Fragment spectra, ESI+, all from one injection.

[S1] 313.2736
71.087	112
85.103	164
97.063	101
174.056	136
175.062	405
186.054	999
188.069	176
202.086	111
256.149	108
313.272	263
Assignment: Best ion formula, uncertain: C19H37O3+. This scan alone may not settle the call. Some main peaks are unassigned, so the spectrum may be mixed. tR 501 s.

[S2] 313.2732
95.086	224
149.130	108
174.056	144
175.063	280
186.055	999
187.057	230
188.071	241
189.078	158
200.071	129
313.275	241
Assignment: Best ion formula, uncertain: C19H37O3+. Some main peaks are unassigned, so the spectrum may be mixed. tR 503 s.

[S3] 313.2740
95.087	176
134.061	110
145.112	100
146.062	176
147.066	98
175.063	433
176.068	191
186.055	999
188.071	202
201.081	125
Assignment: Best ion formula, uncertain: C19H37O3+. This scan alone may not settle the call. Some main peaks are unassigned, so the spectrum may be mixed. tR 504 s.

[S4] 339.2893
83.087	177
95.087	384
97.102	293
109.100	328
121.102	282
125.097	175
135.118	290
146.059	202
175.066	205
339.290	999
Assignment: The ion is C21H39O3+. tR 505 s.

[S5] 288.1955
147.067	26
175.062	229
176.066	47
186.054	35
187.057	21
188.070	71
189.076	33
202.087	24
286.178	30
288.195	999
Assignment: The ion is C18H26NO2+. Class: Quinolines and derivatives. This scan alone may not settle the call. tR 507 s.
Peaks: 147.067: C9H9NO+• | 175.062: C10H9NO2+• | 188.070: C11H10NO2+ | 202.087: C12H12NO2+ loss of C6H14 | 288.195: C18H26NO2+ (precursor)

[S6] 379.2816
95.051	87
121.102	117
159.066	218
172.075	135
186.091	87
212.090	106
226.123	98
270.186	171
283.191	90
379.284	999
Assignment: The ion is C21H40NaO4+. This ion alone may not settle the call. tR 508 s.

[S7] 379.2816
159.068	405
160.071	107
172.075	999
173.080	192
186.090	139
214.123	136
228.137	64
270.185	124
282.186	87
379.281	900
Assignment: The ion is C21H40NaO4+. This ion alone may not settle the call. Some main peaks are unassigned, so the spectrum may be mixed. tR 510 s.

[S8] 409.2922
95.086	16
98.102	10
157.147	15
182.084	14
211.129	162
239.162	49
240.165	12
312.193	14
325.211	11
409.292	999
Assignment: Best ion formula, uncertain: C22H42NaO5+. This scan alone may not settle the call. tR 514 s.

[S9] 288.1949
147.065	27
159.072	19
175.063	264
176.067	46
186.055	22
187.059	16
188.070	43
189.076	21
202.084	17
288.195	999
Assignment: Best ion formula, uncertain: C18H26NO2+. This scan alone may not settle the call. tR 522 s.
Peaks: 175.063: C10H9NO2+• | 188.070: C11H10NO2+ | 288.195: C18H26NO2+ (precursor)

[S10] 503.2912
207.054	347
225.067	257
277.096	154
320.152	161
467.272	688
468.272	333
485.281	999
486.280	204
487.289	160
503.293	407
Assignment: Neutral losses: H2O to 485.281, 2 H2O to 467.272. No formula scored well. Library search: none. tR 523 s.

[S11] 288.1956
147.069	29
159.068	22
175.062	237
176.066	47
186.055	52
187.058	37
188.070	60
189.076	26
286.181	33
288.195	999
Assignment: The ion is C18H26NO2+. This scan alone may not settle the call. tR 523 s.
Peaks: 175.062: C10H9NO2+• | 188.070: C11H10NO2+ | 288.195: C18H26NO2+ (precursor)

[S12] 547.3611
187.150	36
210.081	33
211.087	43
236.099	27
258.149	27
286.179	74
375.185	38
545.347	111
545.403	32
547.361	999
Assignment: Best ion formula, uncertain: C30H52NaO7+. This ion alone may not settle the call. tR 529 s.

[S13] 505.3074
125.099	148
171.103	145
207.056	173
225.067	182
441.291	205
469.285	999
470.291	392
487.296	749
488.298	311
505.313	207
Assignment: Neutral losses: H2O to 487.296, CH2O2 + H2O to 441.291. No formula scored well. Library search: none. tR 530 s.

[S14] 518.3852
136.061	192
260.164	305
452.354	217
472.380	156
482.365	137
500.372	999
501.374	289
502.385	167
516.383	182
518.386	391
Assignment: Best ion formula, uncertain: C31H52NO5+. This scan alone may not settle the call. tR 531 s.
Peaks: 136.061: C4H10NO4+ | 260.164: C16H22NO2+ | 452.354: C30H46NO2+ loss of CH6O3 | 472.380: C30H50NO3+ loss of CH2O2 | 482.365: C31H48NO3+ loss of 2 H2O | 500.372: C31H50NO4+ loss of H2O

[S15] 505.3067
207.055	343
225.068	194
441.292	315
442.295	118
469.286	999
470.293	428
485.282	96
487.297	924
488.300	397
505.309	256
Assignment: Neutral losses: H2O to 487.297, 2 H2O to 469.286, CH2O2 + H2O to 441.292. No formula scored well. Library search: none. tR 532 s.

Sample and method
Sample origin: Pseudomonas aeruginosa
Instrument: impact
Study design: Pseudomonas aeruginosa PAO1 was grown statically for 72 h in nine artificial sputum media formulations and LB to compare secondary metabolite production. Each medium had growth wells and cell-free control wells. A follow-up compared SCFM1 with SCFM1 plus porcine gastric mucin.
Sample metadata: setting: static 24-well plate, 37 C; time: 72 h; medium: Romling artificial sputum medium; porcine gastric mucin % w/v: 0.5; strain: PAO1
Data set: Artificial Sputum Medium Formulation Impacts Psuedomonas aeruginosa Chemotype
